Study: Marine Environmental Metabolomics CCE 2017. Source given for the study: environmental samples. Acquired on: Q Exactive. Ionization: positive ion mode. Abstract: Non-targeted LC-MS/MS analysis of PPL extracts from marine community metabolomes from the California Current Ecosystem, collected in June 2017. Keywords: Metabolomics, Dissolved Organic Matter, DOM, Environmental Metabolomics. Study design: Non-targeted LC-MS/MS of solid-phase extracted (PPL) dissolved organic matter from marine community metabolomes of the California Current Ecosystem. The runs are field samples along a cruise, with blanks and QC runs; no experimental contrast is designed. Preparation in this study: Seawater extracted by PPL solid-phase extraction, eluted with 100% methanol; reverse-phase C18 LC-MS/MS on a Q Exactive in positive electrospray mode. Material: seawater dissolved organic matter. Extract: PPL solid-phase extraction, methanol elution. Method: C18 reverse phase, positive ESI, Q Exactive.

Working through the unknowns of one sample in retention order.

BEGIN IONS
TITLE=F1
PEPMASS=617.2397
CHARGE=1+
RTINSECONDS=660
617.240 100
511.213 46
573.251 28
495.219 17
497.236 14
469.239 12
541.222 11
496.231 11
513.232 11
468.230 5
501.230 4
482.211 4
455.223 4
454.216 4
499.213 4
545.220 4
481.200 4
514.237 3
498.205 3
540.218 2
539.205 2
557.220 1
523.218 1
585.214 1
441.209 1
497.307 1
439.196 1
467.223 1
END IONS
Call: Best ion formula, uncertain: C36H33N4O6+.
Annotated peaks: 617.240: C36H33N4O6+ (precursor) | 573.251: C35H33N4O4+ (CO2 lost) | 513.232: C35H31NO3+• | 497.236: C35H31NO2+• | 495.219: C33H27N4O+ | 482.211: C34H28NO2+ | 481.200: C31H29O5+ | 454.216: C33H28NO+

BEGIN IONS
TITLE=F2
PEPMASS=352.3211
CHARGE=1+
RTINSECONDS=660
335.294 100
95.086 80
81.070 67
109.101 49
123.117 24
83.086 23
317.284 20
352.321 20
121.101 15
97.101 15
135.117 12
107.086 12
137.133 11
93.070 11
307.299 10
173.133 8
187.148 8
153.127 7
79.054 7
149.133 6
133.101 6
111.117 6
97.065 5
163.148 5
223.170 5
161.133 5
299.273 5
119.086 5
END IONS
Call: A weak lead: FA 22:3, C22H38O2, [M+NH4]+.
Annotated peaks: 352.321: C22H42NO2+ (precursor) | 335.294: C22H39O2+ (NH3 lost) | 317.284: C22H37O+ (H2O + NH3 lost) | 307.299: C21H39O+ (CH3NO lost) | 299.273: C22H35+ (2 H2O + NH3 lost) | 223.170: C14H23O2+ | 187.148: C14H19+ | 173.133: C13H17+ | 163.148: C12H19+ | 161.133: C12H17+ | 153.127: C10H17O+ | 149.133: C11H17+ | 137.133: C10H17+ | 135.117: C10H15+ | 133.101: C10H13+ | 123.117: C9H15+ | 121.101: C9H13+ | 119.086: C9H11+ | 111.117: C8H15+ | 109.101: C8H13+ | 107.086: C8H11+ | 97.101: C7H13+ | 97.065: C6H9O+ | 95.086: C7H11+ | 93.070: C7H9+ | 83.086: C6H11+ | 81.070: C6H9+ | 79.054: C6H7+

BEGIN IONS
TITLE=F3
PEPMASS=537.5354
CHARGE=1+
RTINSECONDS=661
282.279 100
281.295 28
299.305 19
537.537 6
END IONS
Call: Likely N-[2-(hexadecanoylamino)ethyl]hexadecanamide, CCCCCCCCCCCCCCCC(=O)NCCNC(=O)CCCCCCCCCCCCCCC or a close isomer (C34H68N2O2, [M+H]+). Class: Fatty Acyls.
Annotated peaks: 537.537: C34H69N2O2+ (precursor) | 299.305: C18H39N2O+ | 282.279: C18H36NO+ | 281.295: C18H37N2+
Ranked candidates for C34H68N2O2 [M+H]+: N-[2-(hexadecanoylamino)ethyl]hexadecanamide, CCCCCCCCCCCCCCCC(=O)NCCNC(=O)CCCCCCCCCCCCCCC 0.73 | 2-hexyl-N-[2-(2-hexyldecanoylamino)ethyl]decanamide, CCCCCCCCC(CCCCCC)C(=O)NCCNC(=O)C(CCCCCC)CCCCCCCC 0.04 | other 0.23

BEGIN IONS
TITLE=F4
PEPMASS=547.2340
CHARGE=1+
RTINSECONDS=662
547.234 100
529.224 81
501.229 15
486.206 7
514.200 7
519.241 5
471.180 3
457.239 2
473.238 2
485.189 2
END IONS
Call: C33H31N4O4+; most likely C33H30N4O4 as [M+H]+. No structure assigned.
Annotated peaks: 547.234: C33H31N4O4+ (precursor) | 529.224: C33H29N4O3+ (H2O lost) | 519.241: C32H31N4O3+ (CO lost) | 501.229: C32H29N4O2+ (CH2O2 lost)
Ranked candidates for C33H30N4O4 [M+H]+: C=CC1=C(C)c2cc3[nH]c(cc4nc5c6c7[nH]c(cc1n2)c(C)c7C(=O)OC6(O)C(=O)CCC5C4C)c(C)c3C=C (in silico) 0.11 | other 0.89

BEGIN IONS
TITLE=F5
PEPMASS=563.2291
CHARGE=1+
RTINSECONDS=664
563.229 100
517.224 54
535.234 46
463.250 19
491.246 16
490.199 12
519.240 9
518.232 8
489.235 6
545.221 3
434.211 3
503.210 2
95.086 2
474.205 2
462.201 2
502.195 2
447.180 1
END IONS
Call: Ranked ion formulas (unconfirmed): C20H39N2O16+ (84% of fragment height); C33H31N4O5+ (87% of fragment height). Top candidate: [M+H]+ of C20H38N2O16. Under C20H39N2O16+: fragments: 545.221 C20H37N2O15+, 535.234 C19H39N2O15+, 519.240 C19H39N2O14+, 517.224 C19H37N2O14+, 503.210 C18H35N2O14+, 491.246 C18H39N2O13+, 463.250 C17H39N2O12+, 95.086 C7H11+. Precursor loses CO to 535.234, CO2 to 519.240, CH2O2 to 517.224.

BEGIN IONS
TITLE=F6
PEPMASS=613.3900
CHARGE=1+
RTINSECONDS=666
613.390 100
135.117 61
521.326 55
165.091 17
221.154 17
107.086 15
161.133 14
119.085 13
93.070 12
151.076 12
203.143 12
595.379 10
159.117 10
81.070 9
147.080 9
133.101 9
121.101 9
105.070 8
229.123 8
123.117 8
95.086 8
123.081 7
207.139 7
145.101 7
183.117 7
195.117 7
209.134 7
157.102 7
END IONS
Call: C40H53O5+; most likely C40H52O5 as [M+H]+. No structure assigned. A better scan would help confirm this.
Annotated peaks: 613.390: C40H53O5+ (precursor) | 595.379: C40H51O4+ (H2O lost) | 521.326: C33H45O5+ (C7H8 lost) | 229.123: C15H17O2+ | 221.154: C14H21O2+ | 209.134: C16H17+ | 207.139: C13H19O2+ | 203.143: C14H19O+ | 195.117: C15H15+ | 183.117: C14H15+ | 165.091: C10H13O2+ | 161.133: C12H17+ | 159.117: C12H15+ | 157.102: C12H13+ | 151.076: C9H11O2+ | 147.080: C10H11O+ | 145.101: C11H13+ | 135.117: C10H15+ | 133.101: C10H13+ | 123.117: C9H15+ | 123.081: C8H11O+ | 121.101: C9H13+ | 119.085: C9H11+ | 107.086: C8H11+ | 105.070: C8H9+ | 95.086: C7H11+ | 93.070: C7H9+ | 81.070: C6H9+
Ranked candidates for C40H52O5 [M+H]+: CC(=O)CC1CC(C)C(C)(CC(=O)C(C)=CC=CC(C)=CC=CC=C(C)C=CC=C(C)C#CC2=C(C)C(=O)C(O)CC2(C)C)O1 (in silico) 0.14 | other 0.86

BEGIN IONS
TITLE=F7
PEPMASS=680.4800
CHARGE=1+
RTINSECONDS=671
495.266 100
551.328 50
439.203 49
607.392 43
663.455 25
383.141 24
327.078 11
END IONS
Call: Likely Tris(2,4-di-tert-butylphenyl)phosphate, CC(C)(C)c1ccc(OP(=O)(Oc2ccc(C(C)(C)C)cc2C(C)(C)C)Oc2ccc(C(C)(C)C)cc2C(C)(C)C)c(C(C)(C)C)c1 (C42H63O4P, [M+NH4]+). Class: Organic phosphoric acids and derivatives.
Annotated peaks: 663.455: C42H64O4P+ (NH3 lost) | 607.392: C38H56O4P+ (C4H11N lost) | 551.328: C34H48O4P+ | 495.266: C30H40O4P+ | 439.203: C26H32O4P+ | 383.141: C22H24O4P+ | 327.078: C18H16O4P+
Ranked candidates for C42H63O4P [M+NH4]+: Tris(2,4-di-tert-butylphenyl)phosphate, CC(C)(C)c1ccc(OP(=O)(Oc2ccc(C(C)(C)C)cc2C(C)(C)C)Oc2ccc(C(C)(C)C)cc2C(C)(C)C)c(C(C)(C)C)c1 0.84 | other 0.16

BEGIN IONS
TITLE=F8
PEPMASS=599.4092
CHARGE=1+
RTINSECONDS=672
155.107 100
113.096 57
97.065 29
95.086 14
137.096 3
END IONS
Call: Best ion formula, uncertain: C40H55O4+.
Annotated peaks: 155.107: C9H15O2+ | 113.096: C7H13O+ | 97.065: C6H9O+ | 95.086: C7H11+

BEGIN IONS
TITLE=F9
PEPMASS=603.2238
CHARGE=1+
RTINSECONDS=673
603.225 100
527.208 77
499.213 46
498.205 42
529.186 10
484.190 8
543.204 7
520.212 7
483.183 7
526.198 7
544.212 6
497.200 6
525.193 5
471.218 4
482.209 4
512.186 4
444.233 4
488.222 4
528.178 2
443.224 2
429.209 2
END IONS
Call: Best ion formula, uncertain: C35H31N4O6+.
Annotated peaks: 603.225: C35H31N4O6+ (precursor) | 543.204: C33H27N4O4+ (C2H4O2 lost) | 529.186: C32H25N4O4+ (C3H6O2 lost) | 527.208: C33H27N4O3+ (C2H4O3 lost) | 526.198: C30H28N3O6+ (C5H3N lost) | 525.193: C33H25N4O3+ (C2H6O3 lost) | 520.212: C33H30NO5+ (C2HN3O lost) | 512.186: C34H26NO4+ (CH5N3O2 lost) | 488.222: C33H30NO3+ | 484.190: C33H26NO3+ | 444.233: C32H30NO+
Ranked candidates for C35H30N4O6 [M+H]+: C=CC1=C(C)C2=NC1=CC1=C(C)C3=C(O)C(O)(C(=O)OC)C(=C4N=C(C=c5[nH]c(c(C=C)c5C)=C2)C(C)=C4C=CC(=O)O)C3=N1 0.46 | other 0.54

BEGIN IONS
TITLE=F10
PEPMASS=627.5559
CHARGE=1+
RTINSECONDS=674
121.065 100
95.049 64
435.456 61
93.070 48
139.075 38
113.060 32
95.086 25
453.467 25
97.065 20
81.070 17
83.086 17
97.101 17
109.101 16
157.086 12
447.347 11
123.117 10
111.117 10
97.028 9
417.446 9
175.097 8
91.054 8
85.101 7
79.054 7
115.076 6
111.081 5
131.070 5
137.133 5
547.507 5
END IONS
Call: Ranked ion formulas (unconfirmed): C38H75O6+ (97% of fragment height). Top candidate: [M+H]+ of C38H74O6. Under C38H75O6+: fragment formulas: 453.467 C30H61O2+, 435.456 C30H59O+, 417.446 C30H57+, 175.097 C8H15O4+, 157.086 C8H13O3+, 139.075 C8H11O2+, 137.133 C10H17+, 131.070 C6H11O3+, 123.117 C9H15+, 121.065 C8H9O+, 115.076 C6H11O2+, 113.060 C6H9O2+, 111.117 C8H15+, 111.081 C7H11O+, 109.101 C8H13+, 97.101 C7H13+, 97.065 C6H9O+, 97.028 C5H5O2+, 95.086 C7H11+, 95.049 C6H7O+, 93.070 C7H9+, 91.054 C7H7+, 85.101 C6H13+, 83.086 C6H11+, 81.070 C6H9+, 79.054 C6H7+.

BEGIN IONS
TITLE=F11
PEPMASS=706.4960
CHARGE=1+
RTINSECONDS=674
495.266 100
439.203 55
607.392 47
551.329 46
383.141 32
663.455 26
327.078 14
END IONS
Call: Ranked ion formulas (unconfirmed): C44H69NO4P+ (100% of fragment height).

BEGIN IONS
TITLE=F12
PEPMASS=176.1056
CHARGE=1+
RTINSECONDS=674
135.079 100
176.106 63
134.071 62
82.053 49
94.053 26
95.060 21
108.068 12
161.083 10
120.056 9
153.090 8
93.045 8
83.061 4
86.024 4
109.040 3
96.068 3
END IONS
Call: Small ions: 134.071 C7H8N3+, 120.056 C6H6N3+.

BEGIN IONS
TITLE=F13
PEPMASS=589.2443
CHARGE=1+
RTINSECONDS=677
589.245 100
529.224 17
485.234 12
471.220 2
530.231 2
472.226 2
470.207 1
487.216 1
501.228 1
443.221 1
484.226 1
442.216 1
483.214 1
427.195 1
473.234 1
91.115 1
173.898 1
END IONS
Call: Best ion formula, uncertain: C35H33N4O5+.
Annotated peaks: 589.245: C35H33N4O5+ (precursor) | 529.224: C33H29N4O3+ (C2H4O2 lost) | 501.228: C32H29N4O2+ (C3H4O3 lost) | 470.207: C28H28N3O4+ | 442.216: C32H28NO+
Ranked candidates for C35H32N4O5 [M+H]+: C=CC1=C(C)c2cc3[nH]c(c(C=CC(=O)O)c3C)c3c4nc(cc5[nH]c(cc1n2)c(C)c5CC)C(C)=C4C(=O)C3C(=O)OC 0.27 | other 0.73

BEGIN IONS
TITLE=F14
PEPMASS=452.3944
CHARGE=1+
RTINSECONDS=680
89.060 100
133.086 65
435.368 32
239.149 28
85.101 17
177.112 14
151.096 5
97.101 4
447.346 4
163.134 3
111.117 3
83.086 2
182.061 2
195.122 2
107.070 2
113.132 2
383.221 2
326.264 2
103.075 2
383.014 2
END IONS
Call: Likely CCCCCCCCCCCCCCOCCOCCOCCOCCOCCO or a close isomer (C24H50O6, [M+NH4]+). Class: Organooxygen compounds.
Annotated peaks: 435.368: C24H51O6+ (NH3 lost) | 239.149: C10H23O6+ | 151.096: C6H15O4+ | 97.101: C7H13+ | 85.101: C6H13+
Ranked candidates for C24H50O6 [M+NH4]+: CCCCCCCCCCCCCCOCCOCCOCCOCCOCCO 0.73 | other 0.27

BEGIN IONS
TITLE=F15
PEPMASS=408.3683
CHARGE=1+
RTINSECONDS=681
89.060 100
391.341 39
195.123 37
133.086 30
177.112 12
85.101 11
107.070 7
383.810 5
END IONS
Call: Tentatively 2-[2-[2-(2-tetradecoxyethoxy)ethoxy]ethoxy]ethanol, CCCCCCCCCCCCCCOCCOCCOCCOCCO or a related isomer (C22H46O5, [M+NH4]+). Class: Organooxygen compounds.
Annotated peaks: 391.341: C22H47O5+ (NH3 lost) | 195.123: C8H19O5+ | 107.070: C4H11O3+ | 85.101: C6H13+
Ranked candidates for C22H46O5 [M+NH4]+: 2-[2-[2-(2-tetradecoxyethoxy)ethoxy]ethoxy]ethanol, CCCCCCCCCCCCCCOCCOCCOCCOCCO 0.68 | other 0.32

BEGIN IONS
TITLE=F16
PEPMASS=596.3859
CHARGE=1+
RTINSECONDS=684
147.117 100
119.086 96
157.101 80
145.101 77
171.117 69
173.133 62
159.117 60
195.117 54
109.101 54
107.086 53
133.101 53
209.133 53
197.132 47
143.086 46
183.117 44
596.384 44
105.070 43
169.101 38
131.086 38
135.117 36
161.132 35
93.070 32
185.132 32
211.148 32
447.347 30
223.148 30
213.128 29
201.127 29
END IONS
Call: Ranked ion formulas (unconfirmed): C36H55NO4P+ (100% of fragment height). Small ions: 173.133 C13H17+, 171.117 C13H15+, 169.101 C13H13+, 161.132 C12H17+, 159.117 C12H15+, 157.101 C12H13+, 147.117 C11H15+, 145.101 C11H13+, 143.086 C11H11+, 135.117 C10H15+, 133.101 C10H13+, 131.086 C10H11+, 119.086 C9H11+, 109.101 C8H13+, 107.086 C8H11+, 105.070 C8H9+, 93.070 C7H9+.

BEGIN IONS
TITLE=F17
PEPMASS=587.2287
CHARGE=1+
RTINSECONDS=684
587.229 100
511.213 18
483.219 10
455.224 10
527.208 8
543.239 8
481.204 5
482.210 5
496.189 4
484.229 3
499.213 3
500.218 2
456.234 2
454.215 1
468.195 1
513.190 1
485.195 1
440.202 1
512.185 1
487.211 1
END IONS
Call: C35H31N4O5+; most likely C35H30N4O5 as [M+H]+. No structure assigned. Class: Tetrapyrroles and derivatives.
Annotated peaks: 587.229: C35H31N4O5+ (precursor) | 543.239: C34H31N4O3+ (CO2 lost) | 527.208: C33H27N4O3+ (C2H4O2 lost) | 513.190: C32H25N4O3+ (C3H6O2 lost) | 511.213: C33H27N4O2+ (C2H4O3 lost) | 499.213: C32H27N4O2+ (C3H4O3 lost) | 483.219: C32H27N4O+ | 468.195: C33H26NO2+ | 456.234: C33H30NO+ | 440.202: C32H26NO+
Ranked candidates for C35H30N4O5 [M+H]+: C=CC1=C(C)c2cc3[nH]c(c(C=CC(=O)O)c3C)c3c4nc(cc5[nH]c(cc1n2)c(C)c5C=C)C(C)=C4C(=O)C3C(=O)OC 0.30 | other 0.70

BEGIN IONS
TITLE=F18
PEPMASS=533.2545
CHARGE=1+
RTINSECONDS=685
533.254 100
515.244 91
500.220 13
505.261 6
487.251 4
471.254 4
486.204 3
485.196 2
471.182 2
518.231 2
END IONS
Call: C33H33N4O3+; most likely C33H32N4O3 as [M+H]+. No structure assigned. Class: Tetrapyrroles and derivatives.
Annotated peaks: 533.254: C33H33N4O3+ (precursor) | 515.244: C33H31N4O2+ (H2O lost) | 505.261: C32H33N4O2+ (CO lost) | 500.220: C32H28N4O2+• | 487.251: C32H31N4O+ (CH2O2 lost) | 471.254: C32H31N4+ (CH2O3 lost)

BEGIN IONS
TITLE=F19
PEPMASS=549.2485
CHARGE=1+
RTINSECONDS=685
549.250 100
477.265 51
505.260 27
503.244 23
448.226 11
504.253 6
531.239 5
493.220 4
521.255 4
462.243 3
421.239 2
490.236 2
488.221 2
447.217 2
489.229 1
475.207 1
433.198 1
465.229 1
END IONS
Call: Tentatively C=Cc1c(C)c2cc3nc4c5c6nc(cc7[nH]c(cc1[nH]2)c(C)c7CC)C(C)=C6C(=O)OC5(O)C(=O)CCC4C3C or a related isomer (C33H32N4O4, [M+H]+). Class: Tetrapyrroles and derivatives.
Annotated peaks: 549.250: C33H33N4O4+ (precursor) | 531.239: C33H31N4O3+ (H2O lost) | 521.255: C32H33N4O3+ (CO lost) | 505.260: C32H33N4O2+ (CO2 lost) | 504.253: C32H32N4O2+• | 503.244: C32H31N4O2+ (CH2O2 lost) | 477.265: C31H33N4O+ (C2O3 lost) | 462.243: C32H32NO2+ (CHN3O2 lost)
Ranked candidates for C33H32N4O4 [M+H]+: C=Cc1c(C)c2cc3nc4c5c6nc(cc7[nH]c(cc1[nH]2)c(C)c7CC)C(C)=C6C(=O)OC5(O)C(=O)CCC4C3C 0.35 | C=CC1=C(C)c2cc3[nH]c(c4c5[nH]c(cc6nc(cc1n2)C(C)=C6CC)c(C)c5C(=O)OC4=O)C(CCC=O)C3C (in silico) 0.04 | other 0.61
